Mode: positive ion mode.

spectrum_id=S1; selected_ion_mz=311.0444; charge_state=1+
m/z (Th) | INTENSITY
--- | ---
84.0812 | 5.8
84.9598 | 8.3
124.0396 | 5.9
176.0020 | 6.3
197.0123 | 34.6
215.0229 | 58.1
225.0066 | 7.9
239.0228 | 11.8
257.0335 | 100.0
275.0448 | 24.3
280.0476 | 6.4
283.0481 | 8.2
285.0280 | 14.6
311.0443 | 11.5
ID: Reads as metal adduct ion. RT 124 s.

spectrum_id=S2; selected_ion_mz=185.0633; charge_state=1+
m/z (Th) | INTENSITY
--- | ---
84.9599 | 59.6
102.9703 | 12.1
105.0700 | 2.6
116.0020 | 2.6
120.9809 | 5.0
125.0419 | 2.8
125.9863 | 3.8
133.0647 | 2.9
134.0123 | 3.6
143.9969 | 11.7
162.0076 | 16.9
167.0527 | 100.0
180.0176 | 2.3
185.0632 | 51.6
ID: Tentative composition C9H13O2S+. This ion alone may not settle the call. RT 179 s.

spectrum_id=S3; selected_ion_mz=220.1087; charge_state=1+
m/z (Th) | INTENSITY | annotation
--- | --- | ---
96.0446 | 8.4 | C5H6NO+ (C6H8N2O lost)
98.0601 | 5.2 | C5H8NO+ (*C1CCCNC1=O)
105.0448 | 6.6 | C6H5N2+ (C5H9NO2 lost)
123.0554 | 5.0 | C6H7N2O+ (*NC(=O)c1ccccn1)
124.0393 | 10.1 | C6H6NO2+ (C5H8N2 lost)
174.1028 | 100.0 | C10H12N3+ (CH2O2 lost)
175.0868 | 10.3 | C10H11N2O+ (CH3NO lost)
202.0976 | 46.2 | C11H12N3O+ (H2O lost)
220.1086 | 94.7 | precursor
ID: [M+H]+ of C11H13N3O2, probably N-(2-oxopiperidin-3-yl)pyridine-2-carboxamide, O=C(NC1CCCNC1=O)c1ccccn1. RT 111 s.
Candidates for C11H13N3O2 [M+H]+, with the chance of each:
  N-(2-oxopiperidin-3-yl)pyridine-2-carboxamide, O=C(NC1CCCNC1=O)c1ccccn1: 75%
  none of these: 25%

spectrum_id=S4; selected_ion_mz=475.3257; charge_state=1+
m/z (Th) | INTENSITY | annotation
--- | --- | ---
205.0836 | 92.3 | C10H14NaO3+
249.0735 | 61.2 | 
391.1660 | 3.3 | 
475.3257 | 100.0 | precursor
ID: [M+Na]+ of C24H44N4O4, probably O=C1CCCCCNC(=O)CCCCCNC(=O)CCCCCNC(=O)CCCCCN1. Class: Lactams. This ion alone may not settle the call. RT 142 s.

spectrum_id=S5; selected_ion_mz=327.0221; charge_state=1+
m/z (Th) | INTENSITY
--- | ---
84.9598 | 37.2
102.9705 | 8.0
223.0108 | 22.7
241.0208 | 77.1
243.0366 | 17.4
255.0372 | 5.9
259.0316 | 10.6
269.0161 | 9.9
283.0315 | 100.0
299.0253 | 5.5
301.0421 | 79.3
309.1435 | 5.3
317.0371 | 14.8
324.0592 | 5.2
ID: Reads as metal adduct ion. RT 173 s.

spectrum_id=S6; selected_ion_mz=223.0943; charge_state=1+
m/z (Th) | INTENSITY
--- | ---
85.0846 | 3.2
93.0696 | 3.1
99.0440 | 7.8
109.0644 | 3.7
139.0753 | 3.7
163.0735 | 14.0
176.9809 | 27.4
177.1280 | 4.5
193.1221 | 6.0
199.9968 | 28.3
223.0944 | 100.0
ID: Tentative composition C10H16NaO4+. This ion alone may not settle the call. RT 154 s.

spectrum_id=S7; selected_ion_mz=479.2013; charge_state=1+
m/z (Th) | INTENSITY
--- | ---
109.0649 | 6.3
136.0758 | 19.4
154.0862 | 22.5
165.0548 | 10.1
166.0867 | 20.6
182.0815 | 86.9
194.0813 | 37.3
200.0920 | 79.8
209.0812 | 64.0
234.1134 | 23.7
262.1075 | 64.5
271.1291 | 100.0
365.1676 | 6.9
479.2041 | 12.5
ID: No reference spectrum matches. Formula: undetermined. By mass alone: 166.0867 C9H12NO2+, 154.0862 C8H12NO2+, 136.0758 C8H10NO+, 109.0649 C7H9O+. RT 174 s.

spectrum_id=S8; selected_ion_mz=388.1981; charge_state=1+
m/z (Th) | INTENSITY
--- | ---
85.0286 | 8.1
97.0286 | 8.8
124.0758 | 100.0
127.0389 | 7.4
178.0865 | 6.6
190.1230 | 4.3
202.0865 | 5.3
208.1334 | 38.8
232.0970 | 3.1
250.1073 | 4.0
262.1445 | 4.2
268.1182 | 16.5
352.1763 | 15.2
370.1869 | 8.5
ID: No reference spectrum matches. Formula candidates: C18H30NO8+ 0.40. Mass differences fit 2 H2O to 352.1763. By mass alone: 127.0389 C6H7O3+, 124.0758 C7H10NO+, 97.0286 C5H5O2+, 85.0286 C4H5O2+. RT 138 s.

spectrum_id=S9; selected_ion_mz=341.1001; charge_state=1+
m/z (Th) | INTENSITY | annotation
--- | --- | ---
166.1728 | 4.0 | 
203.1374 | 3.7 | 
299.0908 | 18.9 | C17H15O5+ (H3NaO lost)
324.0185 | 4.0 | 
341.1002 | 100.0 | precursor
ID: Tentative composition C17H18NaO6+. RT 202 s.

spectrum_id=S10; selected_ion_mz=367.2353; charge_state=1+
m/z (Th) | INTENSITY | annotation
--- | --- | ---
84.0810 | 2.8 | 
164.0707 | 3.3 | 
205.1346 | 15.9 | C12H17N2O+ (C6H14N2O3 lost)
206.1180 | 17.7 | C12H16NO2+ (C6H15N3O2 lost)
220.1450 | 8.7 | C12H18N3O+ (C6H13NO3 lost)
230.1293 | 25.9 | 
248.1393 | 15.1 | C13H18N3O2+ (C5H13NO2 lost)
255.0601 | 2.4 | 
261.1960 | 6.4 | C16H25N2O+ (C2H6N2O3 lost)
262.1792 | 5.2 | 
271.1821 | 2.3 | 
321.2285 | 10.6 | C17H29N4O2+ (CH2O2 lost)
349.2240 | 100.0 | C18H29N4O3+ (H2O lost)
367.2356 | 19.8 | precursor
ID: Tentative composition C18H31N4O4+. RT 157 s.

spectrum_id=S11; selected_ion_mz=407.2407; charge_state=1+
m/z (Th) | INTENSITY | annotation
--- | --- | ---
86.0966 | 26.7 | C5H12N+
112.1122 | 16.6 | C7H14N+
164.1067 | 27.6 | C10H14NO+
196.1348 | 7.1 | 
210.1137 | 8.8 | C11H16NO3+ (C7H19NO5 lost)
212.1288 | 14.4 | C11H18NO3+ (C7H17NO5 lost)
230.1393 | 24.6 | C11H20NO4+ (C7H15NO4 lost)
245.1861 | 7.6 | C12H25N2O3+ (C6H10O5 lost)
248.1498 | 16.0 | C11H22NO5+ (C7H13NO3 lost)
271.2022 | 53.5 | C14H27N2O3+ (C4H8O5 lost)
323.1967 | 100.0 | C17H27N2O4+ (CH8O4 lost)
353.2072 | 27.7 | C18H29N2O5+ (3 H2O lost)
371.2176 | 43.0 | C18H31N2O6+ (2 H2O lost)
389.2275 | 12.6 | C18H33N2O7+ (H2O lost)
ID: Likely formula C18H34N2O8 ([M+H]+, ion C18H35N2O8+). Class: Carboxylic acids and derivatives. RT 117 s.

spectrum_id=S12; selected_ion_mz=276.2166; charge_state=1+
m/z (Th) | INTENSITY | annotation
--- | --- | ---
97.0649 | 100.0 | C6H9O+ (C8H21NO3 lost)
107.0850 | 5.8 | C8H11+ (C6H19NO4 lost)
120.0656 | 11.2 | 
126.0918 | 6.1 | 
135.1169 | 91.1 | C10H15+ (C4H15NO4 lost)
138.0549 | 10.8 | 
153.1279 | 8.4 | 
169.1225 | 51.5 | 
195.1379 | 67.2 | C12H19O2+ (C2H11NO2 lost)
211.9848 | 6.9 | 
213.1485 | 14.6 | C12H21O3+ (C2H9NO lost)
229.9962 | 6.0 | 
248.1282 | 21.5 | 
258.1682 | 6.7 | 
ID: Tentative composition C14H30NO4+. RT 133 s.

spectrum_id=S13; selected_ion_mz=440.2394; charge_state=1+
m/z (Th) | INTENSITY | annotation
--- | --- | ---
96.0446 | 11.7 | C5H6NO+
180.1019 | 100.0 | C10H14NO2+
208.0972 | 10.3 | C11H14NO3+
251.2122 | 6.0 | C15H27N2O+ (C6H7NO6 lost)
264.1591 | 99.4 | C15H22NO3+ (C6H12N2O4 lost)
279.0821 | 5.5 | 
292.1541 | 81.5 | C16H22NO4+ (C5H12N2O3 lost)
311.1573 | 6.8 | 
404.2162 | 9.2 | 
422.1787 | 13.9 | 
ID: Tentative composition C21H34N3O7+. This ion alone may not settle the call. RT 152 s.

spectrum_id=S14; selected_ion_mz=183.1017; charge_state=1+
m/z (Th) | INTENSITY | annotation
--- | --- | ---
99.0441 | 29.0 | C5H7O2+ (C5H8O lost)
109.0285 | 8.8 | C6H5O2+ (C4H10O lost)
113.9637 | 11.1 | 
127.0390 | 27.0 | C6H7O3+ (C4H8 lost)
131.9743 | 4.4 | 
141.0546 | 27.7 | C7H9O3+ (C3H6 lost)
141.9586 | 2.1 | 
151.0755 | 100.0 | C9H11O2+ (CH4O lost)
159.9691 | 2.6 | 
183.1023 | 11.9 | precursor
ID: Likely formula C10H14O3 ([M+H]+, ion C10H15O3+). RT 143 s.
Candidates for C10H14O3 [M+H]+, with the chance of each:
  methyl 2-methyl-5-propan-2-ylfuran-3-carboxylate, COC(=O)c1cc(C(C)C)oc1C: 11%
  methyl 5,5-dimethyl-3-oxocyclohexene-1-carboxylate, COC(=O)C1=CC(=O)CC(C)(C)C1: 7%
  none of these: 82%

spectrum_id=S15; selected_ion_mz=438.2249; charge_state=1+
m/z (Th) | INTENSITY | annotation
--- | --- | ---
86.0965 | 2.1 | 
116.0709 | 2.2 | 
152.0702 | 2.2 | 
189.1028 | 5.6 | C11H13N2O+
217.0974 | 100.0 | C12H13N2O2+
229.0973 | 4.8 | C13H13N2O2+
230.0811 | 2.5 | 
301.1550 | 29.2 | C17H21N2O3+ (C4H11NO4 lost)
313.1542 | 12.9 | C18H21N2O3+ (C3H11NO4 lost)
314.1404 | 2.2 | 
349.1758 | 2.3 | 
402.2020 | 7.4 | C21H28N3O5+ (2 H2O lost)
438.2273 | 3.2 | precursor
ID: Likely formula C21H31N3O7 ([M+H]+, ion C21H32N3O7+). RT 119 s.

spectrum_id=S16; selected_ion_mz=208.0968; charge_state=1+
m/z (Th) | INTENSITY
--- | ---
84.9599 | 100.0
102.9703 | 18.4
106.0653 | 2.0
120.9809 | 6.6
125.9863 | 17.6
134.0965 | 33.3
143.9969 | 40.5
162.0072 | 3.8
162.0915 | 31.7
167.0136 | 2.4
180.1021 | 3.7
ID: Reads as calcium adduct ion (CaC5H18N3O3+). RT 153 s.

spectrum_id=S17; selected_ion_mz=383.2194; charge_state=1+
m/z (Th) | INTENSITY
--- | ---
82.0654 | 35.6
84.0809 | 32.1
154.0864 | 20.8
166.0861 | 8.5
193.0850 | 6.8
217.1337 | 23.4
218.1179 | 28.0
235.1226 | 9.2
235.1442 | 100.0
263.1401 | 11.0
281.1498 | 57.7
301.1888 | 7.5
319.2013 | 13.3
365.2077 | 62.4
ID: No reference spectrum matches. Formula candidates: C19H31N2O6+ 0.62. Top candidate: [M+H]+ of C19H30N2O6. Assuming C19H31N2O6+: peaks explained: 365.2077 C19H29N2O5+, 319.2013 C18H27N2O3+, 281.1498 C14H21N2O4+, 263.1401 C14H19N2O3+, 235.1442 C13H19N2O2+, 235.1226 C16H15N2+, 218.1179 C13H16NO2+, 217.1337 C13H17N2O+, 166.0861 C9H12NO2+, 154.0864 C8H12NO2+, 84.0809 C5H10N+, 82.0654 C5H8N+. RT 151 s.

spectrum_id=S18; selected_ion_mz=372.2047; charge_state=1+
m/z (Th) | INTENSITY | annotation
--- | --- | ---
86.0966 | 11.1 | C5H12N+
98.0965 | 15.2 | C6H12N+
100.1124 | 5.8 | C6H14N+
162.0915 | 3.3 | 
183.1855 | 8.2 | 
211.1805 | 10.3 | 
236.1638 | 3.2 | 
239.1756 | 3.3 | 
246.1494 | 5.5 | C15H20NO2+ (C3H10O5 lost)
264.1601 | 6.0 | C15H22NO3+ (C3H8O4 lost)
309.1444 | 5.1 | 
336.1809 | 7.8 | C18H26NO5+ (2 H2O lost)
354.1913 | 100.0 | C18H28NO6+ (H2O lost)
372.2016 | 14.1 | precursor
ID: Tentative composition C18H30NO7+. RT 129 s.

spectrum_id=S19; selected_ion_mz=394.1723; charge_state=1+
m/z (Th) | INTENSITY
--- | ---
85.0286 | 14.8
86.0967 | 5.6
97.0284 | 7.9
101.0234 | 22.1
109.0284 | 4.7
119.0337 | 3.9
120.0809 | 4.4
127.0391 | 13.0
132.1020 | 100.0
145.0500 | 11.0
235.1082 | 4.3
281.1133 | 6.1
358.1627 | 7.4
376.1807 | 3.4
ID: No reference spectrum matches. Formula candidates: C16H28NO10+ 0.11. By mass alone: 145.0500 C6H9O4+, 132.1020 C6H14NO2+, 127.0391 C6H7O3+, 101.0234 C4H5O3+, 97.0284 C5H5O2+, 86.0967 C5H12N+, 85.0286 C4H5O2+. RT 142 s.

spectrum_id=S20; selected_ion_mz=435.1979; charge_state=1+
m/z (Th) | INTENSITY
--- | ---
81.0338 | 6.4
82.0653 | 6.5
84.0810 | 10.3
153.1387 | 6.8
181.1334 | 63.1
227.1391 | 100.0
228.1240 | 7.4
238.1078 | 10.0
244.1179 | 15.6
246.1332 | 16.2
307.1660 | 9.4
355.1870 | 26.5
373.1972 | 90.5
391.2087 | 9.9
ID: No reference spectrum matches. Formula candidates: C18H31N2O10+ 0.89. Top candidate: [M+H]+ of C18H30N2O10. Assuming C18H31N2O10+: assigned ions: 391.2087 C17H31N2O8+, 373.1972 C17H29N2O7+, 355.1870 C17H27N2O6+, 307.1660 C16H23N2O4+, 246.1332 C11H20NO5+, 244.1179 C11H18NO5+, 238.1078 C12H16NO4+, 228.1240 C11H18NO4+, 227.1391 C11H19N2O3+, 181.1334 C10H17N2O+, 153.1387 C9H17N2+, 84.0810 C5H10N+, 82.0653 C5H8N+, 81.0338 C5H5O+. RT 116 s.

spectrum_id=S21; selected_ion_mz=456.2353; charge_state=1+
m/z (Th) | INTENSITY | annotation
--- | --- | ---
96.0443 | 8.3 | C5H6NO+
114.0547 | 2.6 | 
150.0919 | 2.6 | 
178.0864 | 100.0 | C10H12NO2+
206.0814 | 3.2 | 
244.1336 | 2.4 | 
255.1130 | 4.0 | 
262.1440 | 38.9 | C15H20NO3+ (C6H14N2O5 lost)
290.1389 | 88.2 | C16H20NO4+ (C5H14N2O4 lost)
300.1331 | 2.5 | 
384.1898 | 5.0 | 
402.2020 | 7.1 | C21H28N3O5+ (3 H2O lost)
420.2148 | 2.9 | 
438.2224 | 6.9 | C21H32N3O7+ (H2O lost)
ID: Tentative composition C21H34N3O8+. This ion alone may not settle the call. RT 146 s.

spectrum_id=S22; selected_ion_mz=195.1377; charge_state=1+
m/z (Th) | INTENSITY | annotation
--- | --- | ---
93.0700 | 85.3 | C7H9+ (C5H10O2 lost)
95.0857 | 60.2 | C7H11+ (C5H8O2 lost)
107.0856 | 40.3 | C8H11+ (C4H8O2 lost)
109.1013 | 29.7 | C8H13+ (C4H6O2 lost)
111.0806 | 33.4 | C7H11O+ (C5H8O lost)
121.1014 | 38.2 | C9H13+ (C3H6O2 lost)
135.0442 | 34.3 | 
136.0475 | 100.0 | 
139.0757 | 62.6 | C8H11O2+ (C4H8 lost)
149.1326 | 44.0 | C11H17+ (CH2O2 lost)
159.1169 | 36.9 | C12H15+ (2 H2O lost)
177.1277 | 36.4 | C12H17O+ (H2O lost)
177.1634 | 54.6 | 
195.1386 | 62.5 | precursor
ID: Likely formula C12H18O2 ([M+H]+, ion C12H19O2+). RT 242 s.

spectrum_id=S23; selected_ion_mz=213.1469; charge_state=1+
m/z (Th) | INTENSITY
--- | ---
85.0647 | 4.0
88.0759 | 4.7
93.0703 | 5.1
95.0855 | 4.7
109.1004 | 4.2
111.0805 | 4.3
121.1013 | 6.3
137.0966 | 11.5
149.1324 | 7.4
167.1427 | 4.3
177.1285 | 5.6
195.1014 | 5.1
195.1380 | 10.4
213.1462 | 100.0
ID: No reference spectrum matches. Formula: undetermined. By mass alone: 149.1324 C11H17+, 137.0966 C9H13O+, 121.1013 C9H13+, 111.0805 C7H11O+, 95.0855 C7H11+, 85.0647 C5H9O+. RT 203 s.

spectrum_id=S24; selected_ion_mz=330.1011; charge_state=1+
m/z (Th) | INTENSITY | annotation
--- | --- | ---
86.0602 | 3.3 | 
86.0966 | 4.5 | C5H12N+
87.0442 | 4.6 | C4H7O2+
104.0707 | 20.2 | C4H10NO2+
131.0453 | 2.8 | 
141.0547 | 4.7 | C7H9O3+ (C7H11NO3S lost)
167.0340 | 8.8 | C8H7O4+ (C6H13NO2S lost)
167.0704 | 22.7 | C9H11O3+ (C5H9NO3S lost)
177.0544 | 3.2 | 
191.0702 | 6.8 | C11H11O3+ (C3H9NO3S lost)
199.1079 | 13.4 | 
209.0810 | 100.0 | C11H13O4+ (C3H7NO2S lost)
241.0526 | 8.1 | C11H13O4S+ (C3H7NO2 lost)
312.1457 | 3.1 | 
ID: Likely formula C14H19NO6S ([M+H]+, ion C14H20NO6S+). RT 110 s.

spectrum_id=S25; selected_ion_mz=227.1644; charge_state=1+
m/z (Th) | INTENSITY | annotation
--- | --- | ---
84.9600 | 15.5 | 
85.0651 | 29.7 | C5H9O+ (C8H14O2 lost)
90.9768 | 99.6 | 
95.0855 | 12.8 | C7H11+ (C6H12O3 lost)
107.0856 | 24.7 | C8H11+ (C5H12O3 lost)
125.0963 | 65.3 | C8H13O+ (C5H10O2 lost)
153.0911 | 44.7 | C9H13O2+ (C4H10O lost)
162.0071 | 10.1 | 
163.0006 | 17.2 | 
167.1068 | 13.2 | C10H15O2+ (C3H8O lost)
181.1585 | 30.2 | C12H21O+ (CH2O2 lost)
183.0656 | 21.6 | 
209.1539 | 38.3 | C13H21O2+ (H2O lost)
227.1644 | 100.0 | precursor
ID: Likely formula C13H22O3 ([M+H]+, ion C13H23O3+). RT 253 s.

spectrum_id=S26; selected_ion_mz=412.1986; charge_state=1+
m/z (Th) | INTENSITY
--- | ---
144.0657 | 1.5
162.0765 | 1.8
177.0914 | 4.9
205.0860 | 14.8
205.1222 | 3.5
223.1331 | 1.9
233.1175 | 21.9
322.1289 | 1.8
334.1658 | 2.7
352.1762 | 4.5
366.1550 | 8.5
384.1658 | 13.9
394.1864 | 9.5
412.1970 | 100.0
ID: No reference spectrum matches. Formula: undetermined. By mass alone: 162.0765 C6H12NO4+, 144.0657 C6H10NO3+. RT 120 s.

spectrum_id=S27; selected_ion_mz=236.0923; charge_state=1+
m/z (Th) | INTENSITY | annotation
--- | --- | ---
83.0491 | 6.8 | C5H7O+ (C7H7NO3 lost)
94.0652 | 13.2 | C6H8N+ (C6H6O4 lost)
108.0448 | 7.1 | C6H6NO+ (C6H8O3 lost)
120.0810 | 14.6 | C8H10N+ (C4H4O4 lost)
122.0604 | 10.2 | C7H8NO+ (C5H6O3 lost)
138.0549 | 26.5 | C7H8NO2+ (C5H6O2 lost)
144.0445 | 23.0 | C9H6NO+ (C3H8O3 lost)
146.0962 | 13.3 | C10H12N+ (C2H2O4 lost)
162.0916 | 11.4 | C10H12NO+ (C2H2O3 lost)
164.0340 | 7.9 | C8H6NO3+ (C4H8O lost)
164.1074 | 11.1 | C10H14NO+ (C2O3 lost)
174.0911 | 8.0 | C11H12NO+ (CH2O3 lost)
208.0974 | 35.4 | C11H14NO3+ (CO lost)
236.0920 | 100.0 | precursor
ID: Tentative composition C12H14NO4+. RT 109 s.

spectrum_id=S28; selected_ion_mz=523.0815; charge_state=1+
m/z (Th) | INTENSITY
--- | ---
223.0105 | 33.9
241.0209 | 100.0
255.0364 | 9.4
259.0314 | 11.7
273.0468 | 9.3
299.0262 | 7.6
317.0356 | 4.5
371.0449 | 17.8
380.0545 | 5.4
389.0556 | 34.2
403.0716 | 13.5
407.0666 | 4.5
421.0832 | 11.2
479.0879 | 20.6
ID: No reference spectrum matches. Formula: undetermined. RT 173 s.

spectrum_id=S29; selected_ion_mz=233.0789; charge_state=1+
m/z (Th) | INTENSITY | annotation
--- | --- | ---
95.0861 | 6.0 | C7H11+ (C4H3NaO4 lost)
120.0661 | 13.5 | 
176.9384 | 6.1 | 
189.0889 | 25.5 | C10H14NaO2+ (CO2 lost)
233.0787 | 100.0 | precursor
ID: Likely formula C11H14O4 ([M+Na]+, ion C11H14NaO4+). RT 167 s.

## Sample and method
Sample origin: Bacillus subtilis
Mass spectrometer: Q Exactive
Preparation in this study: Cells grown in LB, quenched in cold methanol, sonicated, dried, resuspended in 50% methanol with 1% formic acid. Q Exactive, C18 Kinetex column, water/acetonitrile with formic acid gradient, positive mode data-dependent MS/MS.
Study: Bacillus-Fungus interaction IV
MassIVE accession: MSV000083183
